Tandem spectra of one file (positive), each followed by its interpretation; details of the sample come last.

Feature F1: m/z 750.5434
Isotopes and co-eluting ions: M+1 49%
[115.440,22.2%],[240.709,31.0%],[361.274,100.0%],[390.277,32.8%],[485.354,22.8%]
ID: Ion formula C43H77NO7P+; adduct and structure open. RT 13.0 min. Collision energy 30.
Peak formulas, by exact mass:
- 361.274 C23H37O3+
- 390.277 C27H36NO+

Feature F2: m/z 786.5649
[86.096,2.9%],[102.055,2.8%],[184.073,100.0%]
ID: Tentative composition C43H81NO9P+. The spectrum may be mixed. RT 13.0 min. Collision energy 30.
Peak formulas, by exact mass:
- 184.073 C5H15NO4P+

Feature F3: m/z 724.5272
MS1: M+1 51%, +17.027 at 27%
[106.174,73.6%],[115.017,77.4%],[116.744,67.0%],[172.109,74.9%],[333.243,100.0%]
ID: Tentative composition C41H75NO7P+. RT 13.0 min. Collision energy 30.

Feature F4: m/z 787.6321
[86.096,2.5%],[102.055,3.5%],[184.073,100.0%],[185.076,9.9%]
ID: Tentative composition C44H88N2O7P+. The spectrum may be mixed. RT 13.0 min. Collision energy 30.
Peak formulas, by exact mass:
- 184.073 C5H15NO4P+

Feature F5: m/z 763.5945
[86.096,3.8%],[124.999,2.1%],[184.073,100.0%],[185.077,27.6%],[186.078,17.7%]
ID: Tentative composition C41H84N2O8P+. The spectrum may be mixed. RT 13.0 min. Collision energy 30.
Peak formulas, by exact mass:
- 184.073 C5H15NO4P+

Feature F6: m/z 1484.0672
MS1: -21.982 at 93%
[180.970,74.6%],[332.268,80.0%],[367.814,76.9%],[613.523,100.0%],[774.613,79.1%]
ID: Tentative composition C82H153N2O16P2+. This ion alone may not settle the call. Some main peaks are unassigned, so the spectrum may be mixed. RT 13.0 min. Collision energy 30.

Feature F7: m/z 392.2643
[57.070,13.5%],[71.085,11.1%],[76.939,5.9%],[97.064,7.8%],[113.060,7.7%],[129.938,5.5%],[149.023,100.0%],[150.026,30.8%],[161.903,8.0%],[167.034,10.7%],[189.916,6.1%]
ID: Tentative composition C19H38NO7+. This ion alone may not settle the call. The spectrum may be mixed. RT 13.0 min. Collision energy 30.
Peak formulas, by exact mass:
- 57.070 C4H9+
- 71.085 C5H11+
- 97.064 C6H9O+
- 113.060 C6H9O2+
- 149.023 C8H5O3+
- 167.034 C8H7O4+

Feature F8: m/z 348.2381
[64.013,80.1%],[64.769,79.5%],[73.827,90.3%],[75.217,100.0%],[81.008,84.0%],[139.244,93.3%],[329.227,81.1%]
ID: Tentative composition C17H34NO6+. This ion alone may not settle the call. Some main peaks are unassigned, so the spectrum may be mixed. The spectrum may be mixed. RT 13.0 min. Collision energy 30.

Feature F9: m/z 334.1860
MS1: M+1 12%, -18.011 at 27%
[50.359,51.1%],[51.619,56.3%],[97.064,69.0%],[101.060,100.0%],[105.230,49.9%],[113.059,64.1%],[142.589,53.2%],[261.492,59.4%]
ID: Tentative composition C15H28NO7+. Some main peaks are unassigned, so the spectrum may be mixed. RT 13.0 min. Collision energy 30.

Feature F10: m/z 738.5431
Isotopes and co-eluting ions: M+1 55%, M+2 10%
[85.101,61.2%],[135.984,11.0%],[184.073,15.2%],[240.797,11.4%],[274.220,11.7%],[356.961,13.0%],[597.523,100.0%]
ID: Tentative composition C42H77NO7P+. RT 13.0 min. Collision energy 30.
Peak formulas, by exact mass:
- 85.101 C6H13+
- 184.073 C5H15NO4P+
- 597.523 C40H69O3+

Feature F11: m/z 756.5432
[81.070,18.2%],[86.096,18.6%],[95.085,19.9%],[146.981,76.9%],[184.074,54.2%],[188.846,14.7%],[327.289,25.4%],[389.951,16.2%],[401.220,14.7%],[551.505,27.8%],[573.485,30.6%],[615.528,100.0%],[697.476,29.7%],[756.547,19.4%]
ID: Fragments with one fitting formula: 95.085 C7H11+, 86.096 C5H12N+, 81.070 C6H9+. RT 13.0 min. Collision energy 30.

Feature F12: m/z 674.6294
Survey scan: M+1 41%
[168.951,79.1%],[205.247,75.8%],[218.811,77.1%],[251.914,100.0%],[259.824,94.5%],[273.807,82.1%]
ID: Reads as inorganic or metal-containing ion. RT 13.0 min. Collision energy 30.

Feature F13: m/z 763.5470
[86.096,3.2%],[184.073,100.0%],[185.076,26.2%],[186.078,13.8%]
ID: Tentative composition C44H77NO7P+. The selected precursor is its M+1 isotope peak. The spectrum may be mixed. RT 13.0 min. Collision energy 30.

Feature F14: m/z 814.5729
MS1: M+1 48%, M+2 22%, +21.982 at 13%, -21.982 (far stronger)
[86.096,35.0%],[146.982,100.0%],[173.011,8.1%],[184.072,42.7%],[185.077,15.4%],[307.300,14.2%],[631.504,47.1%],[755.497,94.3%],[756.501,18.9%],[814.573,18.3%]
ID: Likely the lipid PC O-38:6 (C46H82NO7P, [M+Na]+). RT 13.0 min. Collision energy 30.
Peak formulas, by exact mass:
- 86.096 C5H12N+
- 146.982 C2H5NaO4P+
- 755.497 C43H73NaO7P+
- 814.573 C46H82NNaO7P+ precursor

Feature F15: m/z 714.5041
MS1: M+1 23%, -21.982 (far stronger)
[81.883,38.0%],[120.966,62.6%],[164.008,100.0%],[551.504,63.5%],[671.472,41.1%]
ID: Likely the lipid PE 32:0 (C37H74NO8P, [M+Na]+). RT 13.0 min. Collision energy 30.
Peak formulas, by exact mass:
- 164.008 C2H8NNaO4P+

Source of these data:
Sample origin: Caenorhabditis elegans
Mass spectrometer: Thermo Orbitrap ID-X Tribrid
Run details: medium: NGM plates with OP50, 51 mM NaCl; time: day 1 adult; material: whole worms (day 1 adults); method: positive mode lipidomics, C18; genotype: wild type; sample source: C.Elegans tissue
Study: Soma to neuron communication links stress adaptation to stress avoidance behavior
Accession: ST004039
